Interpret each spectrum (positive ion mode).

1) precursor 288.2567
67.0536 10 C5H7+
70.0650 17 C4H8N+
81.0685 18
83.0840 14
86.0950 9
88.0757 53 C4H10NO+
93.0683 9
95.0846 20 C7H11+
106.0861 100 C4H12NO2+
107.0887 9
109.1017 30 C8H13+
111.1213 8
123.1162 11 C9H15+
125.1331 11 C9H17+
137.1303 9
141.1293 5
141.9648 6
151.1472 8 C11H19+
164.0210 5
164.8801 6
167.0598 7
173.9931 6
186.1316 7
193.1547 6
195.1669 5
206.9294 6
211.1140 5
225.2195 7 C15H29O+
227.1993 43 C14H27O2+
228.2042 12
234.1925 9
234.9866 5
235.1473 6
235.2140 6
270.2371 16
288.2526 25 C16H34NO3+ precursor
-> Likely Lauryl diethanolamide, CCCCCCCCCCCC(=O)N(CCO)CCO or a close isomer (C16H33NO3, [M+H]+). Class: Fatty Acyls. Confidence 0.78. RT 8.3 min.
Possible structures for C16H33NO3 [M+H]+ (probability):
  0.78 Lauryl diethanolamide, CCCCCCCCCCCC(=O)N(CCO)CCO
  0.04 N,N-bis(1-hydroxyethyl)dodecanamide, CCCCCCCCCCCC(=O)N(C(C)O)C(C)O
  0.18 not listed

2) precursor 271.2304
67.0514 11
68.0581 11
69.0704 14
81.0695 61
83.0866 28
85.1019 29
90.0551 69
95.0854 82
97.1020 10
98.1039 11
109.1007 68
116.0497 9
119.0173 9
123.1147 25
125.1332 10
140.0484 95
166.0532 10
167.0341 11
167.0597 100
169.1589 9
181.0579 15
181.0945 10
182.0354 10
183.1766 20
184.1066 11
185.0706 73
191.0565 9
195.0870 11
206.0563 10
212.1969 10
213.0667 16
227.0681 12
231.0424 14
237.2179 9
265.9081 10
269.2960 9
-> Best ion formula, uncertain: C16H31O3+. Some main peaks are unassigned, so the spectrum may be mixed. RT 8.3 min.

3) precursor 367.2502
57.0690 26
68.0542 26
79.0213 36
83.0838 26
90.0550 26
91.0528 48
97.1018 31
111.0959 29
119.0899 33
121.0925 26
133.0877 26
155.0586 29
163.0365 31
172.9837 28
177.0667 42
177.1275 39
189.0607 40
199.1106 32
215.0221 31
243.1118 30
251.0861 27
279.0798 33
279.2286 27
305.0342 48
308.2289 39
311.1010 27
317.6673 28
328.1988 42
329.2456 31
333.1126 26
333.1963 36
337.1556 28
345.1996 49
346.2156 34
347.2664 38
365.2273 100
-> Fragments with one fitting formula: 97.1018 C7H13+, 90.0550 C3H8NO2+, 57.0690 C4H9+. RT 8.3 min.

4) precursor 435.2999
45.0333 4 C2H5O+
55.0535 5 C4H7+
57.0692 9 C4H9+
67.0530 6 C5H7+
73.0638 5 C4H9O+
83.0500 9 C5H7O+
83.0843 3
89.0588 20 C4H9O2+
91.0553 3
95.0500 3
99.0437 3
101.0964 11 C6H13O+
105.0336 5 C7H5O+
107.0693 11 C4H11O3+
111.0438 31 C6H7O2+
112.0451 3
113.0617 5
137.0613 4
145.1219 56 C8H17O2+
146.1239 14
155.0698 100 C8H11O3+
156.0741 9
157.0859 18 C8H13O3+
163.1324 66 C8H19O3+
164.1370 8
173.0797 16 C8H13O4+
217.1050 29
218.1122 5
255.1576 17
256.1584 5
261.1340 12 C12H21O6+
317.1938 30 C16H29O6+
318.2009 8
321.1390 3
331.1926 3
343.6730 3
-> Tentatively Bis[2-(2-butoxyethoxy)ethyl] hexandioate, CCCCOCCOCCOC(=O)CCCCC(=O)OCCOCCOCCCC (C22H42O8, [M+H]+). Confidence 0.64. RT 8.6 min.
Possible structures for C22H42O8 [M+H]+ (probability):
  0.64 Bis[2-(2-butoxyethoxy)ethyl] hexandioate, CCCCOCCOCCOC(=O)CCCCC(=O)OCCOCCOCCCC
  0.08 bis[2-[2-(2-methylpropoxy)ethoxy]ethyl] hexanedioate, CC(C)COCCOCCOC(=O)CCCCC(=O)OCCOCCOCC(C)C
  0.04 bis[2-(2-butoxyethoxy)ethyl] 2-propylpropanedioate, CCCCOCCOCCOC(=O)C(CCC)C(=O)OCCOCCOCCCC
  0.03 bis[2-(2-butoxyethoxy)ethyl] 3-methylpentanedioate, CCCCOCCOCCOC(=O)CC(C)CC(=O)OCCOCCOCCCC
  0.21 not listed

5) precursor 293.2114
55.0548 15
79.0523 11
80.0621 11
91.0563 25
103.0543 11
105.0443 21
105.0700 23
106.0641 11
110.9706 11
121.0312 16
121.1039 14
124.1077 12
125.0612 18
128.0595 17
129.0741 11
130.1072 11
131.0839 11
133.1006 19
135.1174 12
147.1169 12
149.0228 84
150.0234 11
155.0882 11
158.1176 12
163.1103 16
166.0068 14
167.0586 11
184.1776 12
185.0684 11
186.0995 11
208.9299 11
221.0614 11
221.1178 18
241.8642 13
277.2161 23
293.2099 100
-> Composition C16H30NaO3+; not identified further. Another ion of the same compound would help confirm this. RT 8.8 min.

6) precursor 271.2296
67.0549 30 C5H7+
71.0835 12
79.0553 11
81.0693 49 C6H9+
83.0848 28 C6H11+
84.0876 13
85.0997 21
91.0526 24
93.0695 15 C7H9+
95.0461 18
95.0847 100 C7H11+
97.1002 28 C7H13+
109.1023 33
111.0822 12
111.1175 11 C8H15+
113.0959 15 C7H13O+
120.0859 12
121.1013 21 C9H13+
123.1164 35 C9H15+
125.0970 21
127.1112 39 C8H15O+
130.1342 13
135.1175 35 C10H15+
136.9623 11
137.0977 21
137.1336 21
141.1288 18
143.1040 12
147.1149 13
153.1299 14
157.1200 11
165.1628 19 C12H21+
167.1456 19
200.9827 11
207.2104 48 C15H27+
235.2055 18 C16H27O+
-> Best ion formula, uncertain: C16H31O3+. Confidence 0.88. RT 8.9 min.

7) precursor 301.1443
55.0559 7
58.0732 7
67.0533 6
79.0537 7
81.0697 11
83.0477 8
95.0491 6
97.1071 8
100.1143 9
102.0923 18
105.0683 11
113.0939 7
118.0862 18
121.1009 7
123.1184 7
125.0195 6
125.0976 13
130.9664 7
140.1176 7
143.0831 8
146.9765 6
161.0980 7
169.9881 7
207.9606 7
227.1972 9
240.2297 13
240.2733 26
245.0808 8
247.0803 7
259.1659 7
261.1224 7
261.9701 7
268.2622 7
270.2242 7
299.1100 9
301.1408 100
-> Best ion formula, uncertain: C16H22NaO4+. This scan alone may not settle the call. RT 9.0 min.

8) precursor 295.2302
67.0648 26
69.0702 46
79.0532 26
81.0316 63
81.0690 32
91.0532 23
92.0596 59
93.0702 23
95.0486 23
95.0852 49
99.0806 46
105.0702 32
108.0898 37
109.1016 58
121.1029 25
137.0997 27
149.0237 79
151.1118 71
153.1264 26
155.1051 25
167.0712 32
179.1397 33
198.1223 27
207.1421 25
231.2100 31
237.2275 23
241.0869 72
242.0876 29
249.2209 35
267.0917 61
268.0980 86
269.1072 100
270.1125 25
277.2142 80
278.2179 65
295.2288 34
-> Composition C18H31O3+; not identified further. Some main peaks are unassigned, so the spectrum may be mixed. RT 9.0 min.

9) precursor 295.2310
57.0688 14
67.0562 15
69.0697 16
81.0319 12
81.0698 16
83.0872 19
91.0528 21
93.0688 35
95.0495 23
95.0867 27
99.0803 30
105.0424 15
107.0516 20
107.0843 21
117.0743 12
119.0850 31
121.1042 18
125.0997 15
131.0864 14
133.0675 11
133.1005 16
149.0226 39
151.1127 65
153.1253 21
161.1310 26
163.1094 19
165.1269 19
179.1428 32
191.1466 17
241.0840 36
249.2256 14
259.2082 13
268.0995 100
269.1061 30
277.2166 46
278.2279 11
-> Composition C18H31O3+; not identified further. RT 9.1 min.

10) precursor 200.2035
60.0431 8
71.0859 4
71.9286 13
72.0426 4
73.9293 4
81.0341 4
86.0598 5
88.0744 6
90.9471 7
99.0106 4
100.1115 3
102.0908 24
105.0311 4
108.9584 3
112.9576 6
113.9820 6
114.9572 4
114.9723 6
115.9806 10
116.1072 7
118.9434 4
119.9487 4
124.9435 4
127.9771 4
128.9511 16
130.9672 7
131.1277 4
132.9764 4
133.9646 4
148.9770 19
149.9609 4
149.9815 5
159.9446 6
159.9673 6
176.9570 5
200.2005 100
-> Best ion formula, uncertain: C12H26NO+. RT 9.1 min.

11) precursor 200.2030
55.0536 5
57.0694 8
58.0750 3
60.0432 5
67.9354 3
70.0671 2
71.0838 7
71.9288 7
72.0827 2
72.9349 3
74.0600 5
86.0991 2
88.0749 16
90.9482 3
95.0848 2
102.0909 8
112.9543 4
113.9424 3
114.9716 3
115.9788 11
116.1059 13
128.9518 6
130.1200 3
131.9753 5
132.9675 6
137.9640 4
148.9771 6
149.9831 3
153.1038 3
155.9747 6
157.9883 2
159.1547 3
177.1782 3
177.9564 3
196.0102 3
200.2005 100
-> C12H26NO+; most likely C12H25NO as [M+H]+. No structure assigned. RT 9.1 min.

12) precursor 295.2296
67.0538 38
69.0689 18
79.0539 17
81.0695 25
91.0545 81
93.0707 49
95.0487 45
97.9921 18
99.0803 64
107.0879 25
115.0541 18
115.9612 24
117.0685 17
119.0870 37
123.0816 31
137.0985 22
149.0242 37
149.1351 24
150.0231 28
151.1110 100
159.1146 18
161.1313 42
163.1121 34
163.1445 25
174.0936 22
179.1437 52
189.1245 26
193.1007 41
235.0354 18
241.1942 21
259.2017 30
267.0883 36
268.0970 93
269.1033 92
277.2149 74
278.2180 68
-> Composition C18H31O3+; not identified further. RT 9.1 min.

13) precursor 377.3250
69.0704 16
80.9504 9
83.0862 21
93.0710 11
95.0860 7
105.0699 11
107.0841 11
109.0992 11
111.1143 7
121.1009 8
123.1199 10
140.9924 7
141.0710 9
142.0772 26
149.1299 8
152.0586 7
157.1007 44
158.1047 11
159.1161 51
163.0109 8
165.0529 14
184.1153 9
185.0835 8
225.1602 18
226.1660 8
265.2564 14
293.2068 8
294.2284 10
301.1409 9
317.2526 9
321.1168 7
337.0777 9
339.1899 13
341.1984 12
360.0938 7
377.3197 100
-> Best ion formula, uncertain: C28H41+. The call may need more than this one scan. RT 9.3 min.

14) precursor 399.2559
45.0329 22 C2H5O+
57.0699 30 C4H9+
67.0533 7 C5H7+
95.0839 11
97.0262 26
98.9823 17
99.0444 15 C5H7O2+
100.0766 7
101.0967 21 C6H13O+
105.0434 8
109.0261 11
123.0528 22
123.1185 8
124.9987 15 C2H6O4P+
127.0365 11
149.1326 8 C11H17+
161.1303 8
167.9952 8
170.1072 14
185.1353 8
199.0713 63 C6H16O5P+
221.2271 11 C16H29+
239.2379 100 C16H31O+
240.2422 31
243.0973 16 C8H20O6P+
271.1552 18
299.1605 38 C12H28O6P+
335.2649 12
342.1662 7
381.2007 13
382.2887 11
383.2825 10
383.3326 9
384.2786 10
397.2422 10
397.2976 8
-> Tentatively Tri(butoxyethyl)phosphate, CCCCOCCOP(=O)(OCCOCCCC)OCCOCCCC (C18H39O7P, [M+H]+). Class: Organic phosphoric acids and derivatives. Confidence 0.58. RT 9.3 min.
Possible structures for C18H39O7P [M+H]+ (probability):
  0.58 Tri(butoxyethyl)phosphate, CCCCOCCOP(=O)(OCCOCCCC)OCCOCCCC
  0.04 tris[1-(2-methylpropoxy)ethyl] phosphate, CC(C)COC(C)OP(=O)(OC(C)OCC(C)C)OC(C)OCC(C)C
  0.38 not listed

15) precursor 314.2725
57.0694 13 C4H9+
84.0814 6 C5H10N+
86.0961 67 C5H12N+
87.0985 5
90.9457 9
93.0713 7
97.1000 7 C7H13+
107.9671 5
109.1038 7
111.1208 6
113.9610 7
115.9696 5
116.0702 12 C5H10NO2+
119.0609 5
123.1164 12 C9H15+
127.1104 5 C8H15O+
132.1018 100 C6H14NO2+
133.1004 6 C10H13+
137.0921 5
137.1322 6 C10H17+
147.1151 5
150.1240 6
161.0921 5
173.1129 5
180.0963 6
183.1713 21
195.0919 5
203.0577 6
206.0423 6
235.1154 6
238.0428 5
240.9933 5
268.2597 46
269.2682 15
273.1454 6
274.1535 9
-> C18H36NO3+; most likely C18H35NO3 as [M+H]+. No structure assigned. Class: Carboxylic acids and derivatives. Confidence 0.81. RT 9.4 min.
Possible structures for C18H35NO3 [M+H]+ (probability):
  0.16 2-(dodecanoylamino)-4-methylpentanoic acid, CCCCCCCCCCCC(=O)NC(CC(C)C)C(=O)O
  0.09 2-(dodecanoylamino)-3-methylpentanoic acid, CCCCCCCCCCCC(=O)NC(C(=O)O)C(C)CC
  0.75 not listed

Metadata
MS platform: Xevo G2 Q-Tof
Run type: medium control
Data set: Stachybotrys at
MassIVE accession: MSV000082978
